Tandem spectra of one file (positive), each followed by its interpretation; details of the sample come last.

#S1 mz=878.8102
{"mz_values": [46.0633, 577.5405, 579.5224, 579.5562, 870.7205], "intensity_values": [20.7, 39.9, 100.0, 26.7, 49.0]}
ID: Ion formula probably C55H108NO6+. Estimated probability 0.80. Retention time: 581 s.

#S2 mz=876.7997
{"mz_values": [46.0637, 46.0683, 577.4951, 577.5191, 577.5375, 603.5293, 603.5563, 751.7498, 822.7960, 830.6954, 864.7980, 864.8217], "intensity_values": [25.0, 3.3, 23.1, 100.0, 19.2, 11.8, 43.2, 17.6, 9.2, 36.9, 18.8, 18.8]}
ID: Ion formula probably C55H106NO6+. Estimated probability 0.75. Retention time: 584 s.
Peak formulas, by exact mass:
577.5191: C37H69O4+
603.5293: C39H71O4+
603.5563: C36H75O6+
751.7498: C49H99O4+

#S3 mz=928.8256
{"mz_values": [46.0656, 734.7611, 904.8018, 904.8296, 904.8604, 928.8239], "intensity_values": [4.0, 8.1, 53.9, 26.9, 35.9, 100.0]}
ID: Ion formula probably C59H110NO6+. Retention time: 585 s.

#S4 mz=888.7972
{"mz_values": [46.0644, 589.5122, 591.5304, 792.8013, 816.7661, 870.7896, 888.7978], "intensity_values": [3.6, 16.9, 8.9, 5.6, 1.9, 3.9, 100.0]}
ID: Ion formula probably C56H106NO6+. Likely class: Glycerolipids. Estimated probability 0.84. Retention time: 585 s.
Peak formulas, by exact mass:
589.5122: C38H69O4+
591.5304: C38H71O4+
816.7661: C53H102NO4+ (C3H4O2 lost)
870.7896: C56H104NO5+ (H2O lost)
888.7978: C56H106NO6+ (precursor)

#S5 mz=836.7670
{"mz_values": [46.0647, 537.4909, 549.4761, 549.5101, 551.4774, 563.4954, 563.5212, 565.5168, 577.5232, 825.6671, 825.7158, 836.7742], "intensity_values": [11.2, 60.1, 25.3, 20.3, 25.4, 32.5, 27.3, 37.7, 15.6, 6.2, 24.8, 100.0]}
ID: The ion is C52H102NO6+. Likely class: Glycerolipids. Estimated probability 0.95. Retention time: 588 s.
Peak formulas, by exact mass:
563.4954: C36H67O4+
565.5168: C36H69O4+
836.7742: C52H102NO6+ (precursor)

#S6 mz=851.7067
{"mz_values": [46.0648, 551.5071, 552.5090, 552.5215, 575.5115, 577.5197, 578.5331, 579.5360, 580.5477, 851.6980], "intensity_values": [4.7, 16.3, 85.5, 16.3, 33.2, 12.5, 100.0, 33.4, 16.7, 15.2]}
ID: Ion formula probably C53H96NaO6+. Retention time: 588 s.
Peak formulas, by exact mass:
551.5071: C37H68NaO+
575.5115: C39H68NaO+
851.6980: C53H96NaO6+ (precursor)

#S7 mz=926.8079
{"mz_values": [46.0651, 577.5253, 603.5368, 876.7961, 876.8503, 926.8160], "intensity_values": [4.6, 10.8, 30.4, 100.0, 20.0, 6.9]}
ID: Ion formula probably C59H108NO6+. Likely class: Glycerolipids. Estimated probability 0.81. Retention time: 588 s.
Peak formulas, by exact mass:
577.5253: C41H69O+
603.5368: C39H71O4+
876.7961: C55H106NO6+ (C4H2 lost)
926.8160: C59H108NO6+ (precursor)

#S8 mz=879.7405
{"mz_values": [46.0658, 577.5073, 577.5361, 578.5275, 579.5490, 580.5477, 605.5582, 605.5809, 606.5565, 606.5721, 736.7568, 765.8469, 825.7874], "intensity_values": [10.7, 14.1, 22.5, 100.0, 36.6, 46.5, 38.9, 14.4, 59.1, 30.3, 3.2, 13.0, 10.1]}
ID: Ion formula probably C57H99O6+. Retention time: 589 s.
Peak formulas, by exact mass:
577.5361: C41H69O+
579.5490: C41H71O+
605.5582: C43H73O+
605.5809: C40H77O3+

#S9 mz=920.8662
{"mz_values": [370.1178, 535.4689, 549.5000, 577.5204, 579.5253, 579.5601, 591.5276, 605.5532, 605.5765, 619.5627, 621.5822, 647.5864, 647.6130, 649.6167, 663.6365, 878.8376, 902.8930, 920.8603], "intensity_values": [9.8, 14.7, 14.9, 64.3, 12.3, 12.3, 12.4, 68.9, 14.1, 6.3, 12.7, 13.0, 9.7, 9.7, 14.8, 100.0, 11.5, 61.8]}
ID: Ion formula probably C58H114NO6+. Likely class: Glycerolipids. Estimated probability 0.75. Retention time: 596 s.
Peak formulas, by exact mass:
535.4689: C34H63O4+
577.5204: C37H69O4+
591.5276: C38H71O4+
605.5532: C39H73O4+
605.5765: C40H77O3+
619.5627: C40H75O4+
621.5822: C40H77O4+
647.5864: C42H79O4+
878.8376: C56H112NO5+ (C2H2O lost)
920.8603: C58H114NO6+ (precursor)

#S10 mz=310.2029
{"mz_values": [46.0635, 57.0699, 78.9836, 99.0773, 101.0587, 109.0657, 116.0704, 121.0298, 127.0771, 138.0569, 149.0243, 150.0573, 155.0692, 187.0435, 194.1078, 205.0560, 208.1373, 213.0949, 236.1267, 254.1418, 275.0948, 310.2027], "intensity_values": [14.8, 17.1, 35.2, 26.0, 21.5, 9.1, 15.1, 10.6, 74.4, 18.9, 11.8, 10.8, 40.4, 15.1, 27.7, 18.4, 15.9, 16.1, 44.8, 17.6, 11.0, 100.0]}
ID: Ion formula probably C17H28NO4+. A better scan would help confirm this. Retention time: 596 s.

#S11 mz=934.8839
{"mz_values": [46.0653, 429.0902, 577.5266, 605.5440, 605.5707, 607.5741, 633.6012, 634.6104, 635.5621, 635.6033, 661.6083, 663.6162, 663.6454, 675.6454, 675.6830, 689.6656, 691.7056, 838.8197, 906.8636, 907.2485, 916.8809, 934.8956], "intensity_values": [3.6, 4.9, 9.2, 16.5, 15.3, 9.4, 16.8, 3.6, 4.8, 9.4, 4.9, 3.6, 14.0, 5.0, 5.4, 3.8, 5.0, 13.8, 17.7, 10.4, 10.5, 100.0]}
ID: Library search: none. No formula scored well. Precursor loses H2O to 916.8809. Small ions: 46.0653 C2H8N+. Retention time: 596 s.

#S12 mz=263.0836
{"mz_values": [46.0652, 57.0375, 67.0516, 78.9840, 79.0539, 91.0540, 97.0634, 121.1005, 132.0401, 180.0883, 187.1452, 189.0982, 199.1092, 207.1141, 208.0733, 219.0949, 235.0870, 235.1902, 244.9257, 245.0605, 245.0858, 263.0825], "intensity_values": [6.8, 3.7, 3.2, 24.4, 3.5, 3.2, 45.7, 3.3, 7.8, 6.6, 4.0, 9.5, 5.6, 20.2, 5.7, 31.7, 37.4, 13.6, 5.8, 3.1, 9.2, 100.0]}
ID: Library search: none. Tentative formulas, best first: C13H15N2O2S+ (53% of fragment height). Top candidate: [M+H]+ of C13H14N2O2S. If C13H15N2O2S+: peaks explained: 235.0870 C12H15N2OS+, 219.0949 C12H15N2S+, 121.1005 C9H13+, 97.0634 C6H9O+, 91.0540 C7H7+, 79.0539 C6H7+, 78.9840 CH3O2S+, 46.0652 C2H8N+. Precursor loses CO to 235.0870, CO2 to 219.0949. Retention time: 599 s.

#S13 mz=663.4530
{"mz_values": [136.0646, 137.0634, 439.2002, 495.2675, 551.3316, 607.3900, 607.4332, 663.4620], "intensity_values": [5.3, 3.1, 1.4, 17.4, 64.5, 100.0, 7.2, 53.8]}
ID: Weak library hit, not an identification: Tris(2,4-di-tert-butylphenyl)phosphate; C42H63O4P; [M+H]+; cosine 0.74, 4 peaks. No formula scored well. Precursor loses C4H8 to 607.3900. Retention time: 601 s.

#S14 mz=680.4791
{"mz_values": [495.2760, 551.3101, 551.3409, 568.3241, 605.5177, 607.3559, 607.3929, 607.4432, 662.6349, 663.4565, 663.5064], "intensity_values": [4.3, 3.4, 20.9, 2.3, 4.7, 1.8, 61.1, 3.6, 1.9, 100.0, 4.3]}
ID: Ion formula probably C42H67NO4P+. Another ion of the same compound would help confirm this. Estimated probability 0.74. Retention time: 601 s.
Peak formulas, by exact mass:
607.3929: C38H56O4P+ (C4H11N lost)
663.4565: C42H64O4P+ (NH3 lost)

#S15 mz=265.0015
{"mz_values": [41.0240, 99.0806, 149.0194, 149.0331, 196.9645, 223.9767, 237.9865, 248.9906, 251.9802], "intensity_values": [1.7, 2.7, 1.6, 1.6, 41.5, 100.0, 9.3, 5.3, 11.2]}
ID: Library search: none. Tentative formulas, best first: C9H5N4O4S+ (66% of fragment height). Retention time: 602 s.

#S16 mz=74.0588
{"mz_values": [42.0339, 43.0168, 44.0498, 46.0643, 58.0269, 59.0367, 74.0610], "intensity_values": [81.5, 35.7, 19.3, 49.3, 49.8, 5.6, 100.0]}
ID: Ion formula probably C3H8NO+. Estimated probability 0.84. Retention time: 602 s.
Candidates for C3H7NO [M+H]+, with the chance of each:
Propanamide, CCC(N)=O, p=0.14
other, p=0.86
Peak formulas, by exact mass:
42.0339: C2H4N+ (CH4O lost)
43.0168: C2H3O+ (CH5N lost)
44.0498: C2H6N+ (CH2O lost)
46.0643: C2H8N+ (CO lost)
58.0269: C2H4NO+ (CH4 lost)
74.0610: C3H8NO+ (precursor)

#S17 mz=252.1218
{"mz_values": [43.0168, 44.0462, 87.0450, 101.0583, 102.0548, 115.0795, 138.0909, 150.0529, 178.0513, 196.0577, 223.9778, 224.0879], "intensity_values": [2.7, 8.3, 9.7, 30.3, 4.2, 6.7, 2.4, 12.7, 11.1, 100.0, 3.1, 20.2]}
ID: Tentatively CCOC(=O)c1cc(C(=O)OCC)c(C)nc1C (C13H17NO4, [M+H]+). Estimated probability 0.60. Retention time: 603 s.
Candidates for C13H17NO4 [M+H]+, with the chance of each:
CCOC(=O)c1cc(C(=O)OCC)c(C)nc1C, p=0.60
diethyl 2-ethylpyridine-3,5-dicarboxylate, CCOC(=O)c1cnc(CC)c(C(=O)OCC)c1, p=0.03
other, p=0.37
Peak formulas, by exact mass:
87.0450: C4H7O2+
101.0583: C5H9O2+
102.0548: C4H8NO2+
150.0529: C8H8NO2+
196.0577: C9H10NO4+ (C4H8 lost)
224.0879: C11H14NO4+ (C2H4 lost)

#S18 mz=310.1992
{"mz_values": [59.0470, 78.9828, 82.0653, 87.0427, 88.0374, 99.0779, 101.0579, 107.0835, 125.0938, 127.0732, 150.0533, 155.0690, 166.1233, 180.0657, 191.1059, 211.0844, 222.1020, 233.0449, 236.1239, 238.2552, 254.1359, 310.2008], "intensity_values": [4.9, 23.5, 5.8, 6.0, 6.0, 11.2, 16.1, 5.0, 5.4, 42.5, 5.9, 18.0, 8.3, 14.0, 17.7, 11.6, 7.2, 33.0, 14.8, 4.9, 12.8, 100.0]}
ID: Ion formula probably C17H28NO4+. Estimated probability 0.66. Retention time: 603 s.
Peak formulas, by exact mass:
59.0470: C3H7O+
82.0653: C5H8N+
87.0427: C4H7O2+
88.0374: C3H6NO2+
101.0579: C5H9O2+
107.0835: C8H11+
125.0938: C8H13O+
127.0732: C7H11O2+
150.0533: C8H8NO2+
155.0690: C8H11O3+
166.1233: C10H16NO+
180.0657: C9H10NO3+
191.1059: C12H15O2+
236.1239: C13H18NO3+ (C4H10O lost)
254.1359: C13H20NO4+ (C4H8 lost)
310.2008: C17H28NO4+ (precursor)

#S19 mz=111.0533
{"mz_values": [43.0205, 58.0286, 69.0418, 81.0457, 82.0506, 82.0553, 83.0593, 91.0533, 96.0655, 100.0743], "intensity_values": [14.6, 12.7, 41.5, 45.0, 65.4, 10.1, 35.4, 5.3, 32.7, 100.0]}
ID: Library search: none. No formula scored well. Precursor loses CO to 83.0593. Small ions: 58.0286 C2H4NO+. Retention time: 604 s.

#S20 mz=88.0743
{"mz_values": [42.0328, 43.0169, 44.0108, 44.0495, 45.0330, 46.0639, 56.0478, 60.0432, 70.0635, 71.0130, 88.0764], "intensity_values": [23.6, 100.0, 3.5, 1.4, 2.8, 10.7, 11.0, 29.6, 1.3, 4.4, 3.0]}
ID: Likely N-ethylacetamide, CCNC(C)=O (C4H9NO, [M+H]+). Estimated probability 0.73. Retention time: 605 s.
Candidates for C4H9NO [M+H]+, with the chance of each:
N-ethylacetamide, CCNC(C)=O, p=0.73
other, p=0.27
Peak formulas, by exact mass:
42.0328: C2H4N+ (C2H6O lost)
43.0169: C2H3O+ (C2H7N lost)
46.0639: C2H8N+ (C2H2O lost)
56.0478: C3H6N+ (CH4O lost)
60.0432: C2H6NO+ (C2H4 lost)
88.0764: C4H10NO+ (precursor)

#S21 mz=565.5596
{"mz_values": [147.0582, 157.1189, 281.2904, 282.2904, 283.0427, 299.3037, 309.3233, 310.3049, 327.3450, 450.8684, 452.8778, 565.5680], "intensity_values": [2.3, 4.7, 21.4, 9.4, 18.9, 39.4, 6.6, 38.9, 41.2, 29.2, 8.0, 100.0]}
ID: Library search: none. Tentative formulas, best first: C36H73N2O2+ (74% of fragment height). Retention time: 606 s.

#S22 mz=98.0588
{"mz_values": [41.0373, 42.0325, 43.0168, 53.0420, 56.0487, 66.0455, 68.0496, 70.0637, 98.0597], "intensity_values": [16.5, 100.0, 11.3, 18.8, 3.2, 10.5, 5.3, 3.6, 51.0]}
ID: Ion formula probably C5H8NO+. Estimated probability 0.77. Retention time: 607 s.
Peak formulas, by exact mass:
41.0373: C3H5+ (C2H3NO lost)
42.0325: C2H4N+ (C3H4O lost)
43.0168: C2H3O+ (C3H5N lost)
68.0496: C4H6N+ (CH2O lost)
98.0597: C5H8NO+ (precursor)

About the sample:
Preparation in this study: UPLC-QTOF-MS of vinegar, positive mode.
Study design: Metabolites in vinegar were profiled by UPLC-QTOF-MS.
This injection: method: positive mode UPLC-QTOF; run type: pooled QC
Project: Analysis of metabolites in vinegar using UPLC-Qtof-MS
Repository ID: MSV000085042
